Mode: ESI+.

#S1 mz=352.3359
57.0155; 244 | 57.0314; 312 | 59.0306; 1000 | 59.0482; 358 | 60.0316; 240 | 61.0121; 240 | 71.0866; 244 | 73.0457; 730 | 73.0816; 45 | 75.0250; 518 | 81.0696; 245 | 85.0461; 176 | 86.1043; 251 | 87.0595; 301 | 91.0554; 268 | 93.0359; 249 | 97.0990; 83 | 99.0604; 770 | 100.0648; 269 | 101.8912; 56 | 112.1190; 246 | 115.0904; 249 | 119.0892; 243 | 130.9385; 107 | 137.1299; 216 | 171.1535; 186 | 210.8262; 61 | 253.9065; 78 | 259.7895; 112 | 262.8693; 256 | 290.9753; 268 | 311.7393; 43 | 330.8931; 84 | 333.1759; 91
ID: Fragments with one fitting formula: 81.0696 C6H9+, 59.0482 C3H7O+. No formula scored well. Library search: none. RT 17.8 min.

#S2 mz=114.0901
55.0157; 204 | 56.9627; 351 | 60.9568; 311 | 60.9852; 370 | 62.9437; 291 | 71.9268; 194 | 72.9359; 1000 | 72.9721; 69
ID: Ion formula C6H12NO+; adduct and structure open. This scan alone may not settle the call. Some main peaks are unassigned, so the spectrum may be mixed. RT 17.7 min.

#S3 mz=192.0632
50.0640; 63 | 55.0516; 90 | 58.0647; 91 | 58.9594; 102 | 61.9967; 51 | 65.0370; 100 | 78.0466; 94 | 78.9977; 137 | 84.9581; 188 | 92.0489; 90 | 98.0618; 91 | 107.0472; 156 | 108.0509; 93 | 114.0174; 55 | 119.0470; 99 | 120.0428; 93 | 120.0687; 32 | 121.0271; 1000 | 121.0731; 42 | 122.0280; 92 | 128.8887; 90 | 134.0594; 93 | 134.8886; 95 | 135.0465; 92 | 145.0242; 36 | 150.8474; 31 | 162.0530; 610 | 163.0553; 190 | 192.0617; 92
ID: C10H10NO3+; most likely C10H9NO3 as [M+H]+. No structure assigned. This scan alone may not settle the call. (p = 0.75). RT 17.8 min.
Fragment ions: 65.0370 C5H5+ loss of C5H5NO3; 92.0489 C6H6N+ loss of C4H4O3; 107.0472 C7H7O+ loss of C3H3NO2; 114.0174 C4H4NO3+ loss of C6H6; 120.0428 C7H6NO+ loss of C3H4O2; 121.0271 C7H5O2+ loss of C3H5NO; 134.0594 C8H8NO+ loss of C2H2O2; 162.0530 C9H8NO2+ loss of CH2O; 192.0617 C10H10NO3+ (precursor)

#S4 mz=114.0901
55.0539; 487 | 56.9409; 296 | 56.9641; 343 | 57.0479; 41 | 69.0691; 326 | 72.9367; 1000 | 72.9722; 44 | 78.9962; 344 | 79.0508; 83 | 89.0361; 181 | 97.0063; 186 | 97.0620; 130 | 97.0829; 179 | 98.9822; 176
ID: Ion formula C6H12NO+; adduct and structure open. This scan alone may not settle the call. Some main peaks are unassigned, so the spectrum may be mixed. RT 17.6 min.

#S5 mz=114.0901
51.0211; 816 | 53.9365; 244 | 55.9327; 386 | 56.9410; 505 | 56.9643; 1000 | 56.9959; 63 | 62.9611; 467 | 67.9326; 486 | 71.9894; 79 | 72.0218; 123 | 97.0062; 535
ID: Tentative composition C6H12NO+. This scan alone may not settle the call. Some main peaks are unassigned, so the spectrum may be mixed. RT 17.9 min.

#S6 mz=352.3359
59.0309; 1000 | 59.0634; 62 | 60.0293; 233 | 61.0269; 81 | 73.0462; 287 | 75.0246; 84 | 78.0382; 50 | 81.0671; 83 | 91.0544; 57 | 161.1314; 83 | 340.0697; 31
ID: Fragments with one fitting formula: 91.0544 C7H7+, 61.0269 C2H5O2+. No formula scored well. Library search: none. RT 17.7 min.

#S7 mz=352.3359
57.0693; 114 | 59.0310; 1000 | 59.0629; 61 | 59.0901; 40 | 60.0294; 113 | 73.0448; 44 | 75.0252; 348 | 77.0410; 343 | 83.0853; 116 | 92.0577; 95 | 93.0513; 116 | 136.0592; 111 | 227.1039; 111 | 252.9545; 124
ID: Fragments with one fitting formula: 83.0853 C6H11+, 57.0693 C4H9+. No formula scored well. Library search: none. RT 18.0 min.

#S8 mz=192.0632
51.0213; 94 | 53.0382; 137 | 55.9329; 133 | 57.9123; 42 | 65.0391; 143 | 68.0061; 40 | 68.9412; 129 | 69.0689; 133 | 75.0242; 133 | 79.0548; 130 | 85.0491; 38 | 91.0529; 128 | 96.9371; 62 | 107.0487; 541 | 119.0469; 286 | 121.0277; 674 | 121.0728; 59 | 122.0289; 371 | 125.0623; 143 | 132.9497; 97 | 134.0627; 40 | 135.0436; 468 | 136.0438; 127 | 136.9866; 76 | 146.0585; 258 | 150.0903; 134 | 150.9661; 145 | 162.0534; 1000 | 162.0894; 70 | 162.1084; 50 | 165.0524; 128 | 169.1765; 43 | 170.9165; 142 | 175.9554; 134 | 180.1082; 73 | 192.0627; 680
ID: Tentative composition C10H10NO3+. (p = 0.67). RT 17.7 min.
Fragment ions: 53.0382 C4H5+ loss of C6H5NO3; 65.0391 C5H5+ loss of C5H5NO3; 91.0529 C7H7+ loss of C3H3NO3; 107.0487 C7H7O+ loss of C3H3NO2; 121.0277 C7H5O2+ loss of C3H5NO; 135.0436 C8H7O2+ loss of C2H3NO; 146.0585 C9H8NO+ loss of CH2O2; 162.0534 C9H8NO2+ loss of CH2O; 165.0524 C9H9O3+ loss of HCN; 192.0627 C10H10NO3+ (precursor)

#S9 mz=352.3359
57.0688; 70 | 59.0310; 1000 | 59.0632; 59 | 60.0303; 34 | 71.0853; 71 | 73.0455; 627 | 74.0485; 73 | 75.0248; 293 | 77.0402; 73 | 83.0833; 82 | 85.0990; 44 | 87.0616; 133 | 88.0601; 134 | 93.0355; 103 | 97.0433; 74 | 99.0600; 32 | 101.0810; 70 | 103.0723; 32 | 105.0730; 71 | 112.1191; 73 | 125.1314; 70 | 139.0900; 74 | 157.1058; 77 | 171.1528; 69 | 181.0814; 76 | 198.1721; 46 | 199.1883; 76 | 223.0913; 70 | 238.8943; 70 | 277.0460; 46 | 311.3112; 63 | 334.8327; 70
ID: Fragments with one fitting formula: 125.1314 C9H17+, 101.0810 C3H9N4+, 71.0853 C5H11+, 57.0688 C4H9+. No formula scored well. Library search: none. RT 17.7 min.

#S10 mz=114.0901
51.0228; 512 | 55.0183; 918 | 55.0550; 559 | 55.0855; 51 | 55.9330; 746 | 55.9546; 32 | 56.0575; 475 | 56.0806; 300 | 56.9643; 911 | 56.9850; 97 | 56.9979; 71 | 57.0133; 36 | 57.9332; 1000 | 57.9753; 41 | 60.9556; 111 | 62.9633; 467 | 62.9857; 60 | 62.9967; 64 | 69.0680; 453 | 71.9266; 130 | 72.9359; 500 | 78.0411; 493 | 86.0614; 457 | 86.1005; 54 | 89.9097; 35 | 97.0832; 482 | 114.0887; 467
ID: Tentative composition C6H12NO+. Some main peaks are unassigned, so the spectrum may be mixed. RT 17.9 min.

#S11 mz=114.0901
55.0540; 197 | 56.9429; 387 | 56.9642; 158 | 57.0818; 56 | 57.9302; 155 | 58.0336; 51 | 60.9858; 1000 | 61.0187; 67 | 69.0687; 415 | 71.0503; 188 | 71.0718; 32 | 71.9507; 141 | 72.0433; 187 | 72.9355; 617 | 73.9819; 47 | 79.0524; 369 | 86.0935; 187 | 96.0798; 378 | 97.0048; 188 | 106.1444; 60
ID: Ion formula C6H12NO+; adduct and structure open. This scan alone may not settle the call. Some main peaks are unassigned, so the spectrum may be mixed. RT 17.8 min.

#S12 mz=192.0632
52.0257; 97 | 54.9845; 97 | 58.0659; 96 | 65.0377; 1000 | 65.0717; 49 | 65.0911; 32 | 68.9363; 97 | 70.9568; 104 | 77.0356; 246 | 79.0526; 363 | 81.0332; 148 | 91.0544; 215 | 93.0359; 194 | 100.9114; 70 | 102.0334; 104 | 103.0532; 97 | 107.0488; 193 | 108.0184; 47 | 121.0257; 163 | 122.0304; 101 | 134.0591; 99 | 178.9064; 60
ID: C10H10NO3+; most likely C10H9NO3 as [M+H]+. No structure assigned. This scan alone may not settle the call. (p = 0.78). RT 17.8 min.
Fragment ions: 65.0377 C5H5+ loss of C5H5NO3; 79.0526 C6H7+ loss of C4H3NO3; 81.0332 C5H5O+ loss of C5H5NO2; 91.0544 C7H7+ loss of C3H3NO3; 102.0334 C7H4N+ loss of C3H6O3; 103.0532 C8H7+ loss of C2H3NO3; 107.0488 C7H7O+ loss of C3H3NO2; 134.0591 C8H8NO+ loss of C2H2O2

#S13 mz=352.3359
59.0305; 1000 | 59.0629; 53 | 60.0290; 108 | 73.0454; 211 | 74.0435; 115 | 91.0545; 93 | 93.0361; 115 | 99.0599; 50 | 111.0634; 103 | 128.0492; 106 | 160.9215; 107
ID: Fragments with one fitting formula: 128.0492 C9H6N+, 91.0545 C7H7+. No formula scored well. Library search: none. RT 17.6 min.

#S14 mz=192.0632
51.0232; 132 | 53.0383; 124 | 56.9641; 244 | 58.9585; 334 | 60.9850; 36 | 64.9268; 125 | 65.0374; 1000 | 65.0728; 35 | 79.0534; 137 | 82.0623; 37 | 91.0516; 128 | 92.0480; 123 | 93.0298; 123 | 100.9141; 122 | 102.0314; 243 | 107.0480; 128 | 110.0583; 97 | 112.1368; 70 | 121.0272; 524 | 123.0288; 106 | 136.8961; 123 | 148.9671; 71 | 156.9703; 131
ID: C10H10NO3+; most likely C10H9NO3 as [M+H]+. No structure assigned. This scan alone may not settle the call. (p = 0.74). RT 17.7 min.
Fragment ions: 51.0232 C4H3+ loss of C6H7NO3; 53.0383 C4H5+ loss of C6H5NO3; 65.0374 C5H5+ loss of C5H5NO3; 79.0534 C6H7+ loss of C4H3NO3; 92.0480 C6H6N+ loss of C4H4O3; 107.0480 C7H7O+ loss of C3H3NO2; 110.0583 C6H8NO+ loss of C4H2O2; 121.0272 C7H5O2+ loss of C3H5NO

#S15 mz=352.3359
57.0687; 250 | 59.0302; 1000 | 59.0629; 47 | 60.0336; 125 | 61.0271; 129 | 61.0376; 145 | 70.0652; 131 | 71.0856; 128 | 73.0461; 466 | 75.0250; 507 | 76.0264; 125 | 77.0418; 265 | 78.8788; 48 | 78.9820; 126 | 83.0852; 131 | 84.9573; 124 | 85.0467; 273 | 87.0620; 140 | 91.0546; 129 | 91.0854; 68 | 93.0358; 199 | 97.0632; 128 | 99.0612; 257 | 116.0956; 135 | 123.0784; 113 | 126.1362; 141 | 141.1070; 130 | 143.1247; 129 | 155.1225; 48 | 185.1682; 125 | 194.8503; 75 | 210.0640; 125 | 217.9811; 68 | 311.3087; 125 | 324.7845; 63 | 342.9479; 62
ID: Fragments with one fitting formula: 91.0854 C3H11N2O+, 83.0852 C6H11+, 71.0856 C5H11+, 70.0652 C4H8N+, 61.0271 C2H5O2+, 57.0687 C4H9+. No formula scored well. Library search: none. RT 18.0 min.

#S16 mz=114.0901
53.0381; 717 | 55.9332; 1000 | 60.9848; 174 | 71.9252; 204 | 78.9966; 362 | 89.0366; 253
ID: Tentative composition C6H12NO+. This scan alone may not settle the call. Some main peaks are unassigned, so the spectrum may be mixed. RT 17.8 min.

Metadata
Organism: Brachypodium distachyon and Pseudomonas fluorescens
MS platform: 6520 Quadrupole Time-of-Flight LC/MS
Study design: Brachypodium distachyon was grown semihydroponically with or without Pseudomonas fluorescens SBW25 and with or without iron in the watering solution. The growth solution (exometabolome) was analysed to see how iron deprivation and the bacterium change exuded metabolites such as phytosiderophores.
Run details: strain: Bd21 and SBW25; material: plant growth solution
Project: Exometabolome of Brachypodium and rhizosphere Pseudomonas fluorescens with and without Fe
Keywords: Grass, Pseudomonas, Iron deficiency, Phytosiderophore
